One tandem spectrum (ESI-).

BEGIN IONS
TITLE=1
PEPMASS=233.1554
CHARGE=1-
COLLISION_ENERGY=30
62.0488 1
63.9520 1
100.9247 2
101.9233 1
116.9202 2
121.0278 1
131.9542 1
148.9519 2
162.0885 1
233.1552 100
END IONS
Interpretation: Reads as inorganic or metal-containing ion. This scan alone may not settle the call. Estimated probability 0.74. Elutes at 49.1 min.

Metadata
Species named by the depositors: Reticulitermes speratus
Acquired on: Q Exactive
Sample metadata: tissue: Queen food; organism: Reticulitermes speratus; isolate: QF_MT548
Repository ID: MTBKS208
